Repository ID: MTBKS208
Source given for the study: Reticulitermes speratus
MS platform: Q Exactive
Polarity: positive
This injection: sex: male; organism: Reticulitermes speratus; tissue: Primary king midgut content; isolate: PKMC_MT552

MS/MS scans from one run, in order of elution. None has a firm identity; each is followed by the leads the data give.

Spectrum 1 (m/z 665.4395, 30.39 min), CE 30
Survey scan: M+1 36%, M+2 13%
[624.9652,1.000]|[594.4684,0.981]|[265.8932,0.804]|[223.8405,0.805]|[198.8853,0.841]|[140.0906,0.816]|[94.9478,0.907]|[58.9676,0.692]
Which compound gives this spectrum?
Ion formula C36H66KO8+; adduct and structure open. This ion alone may not settle the call. Much of the strong signal is not assigned to this ion.

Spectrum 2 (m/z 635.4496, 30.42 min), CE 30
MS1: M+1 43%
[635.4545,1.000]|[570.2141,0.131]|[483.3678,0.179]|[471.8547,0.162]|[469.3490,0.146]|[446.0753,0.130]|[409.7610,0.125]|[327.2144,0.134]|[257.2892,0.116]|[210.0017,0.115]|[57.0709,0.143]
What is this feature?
Ion formula C35H64NaO8+; adduct and structure open. This ion alone may not settle the call.

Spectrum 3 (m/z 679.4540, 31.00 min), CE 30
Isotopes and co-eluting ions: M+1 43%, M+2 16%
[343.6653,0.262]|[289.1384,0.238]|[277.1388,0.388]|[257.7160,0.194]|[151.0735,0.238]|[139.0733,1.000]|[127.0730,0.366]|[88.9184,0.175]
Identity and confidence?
Best ion formula, uncertain: C37H68KO8+. This ion alone may not settle the call. Much of the strong signal is not assigned to this ion.
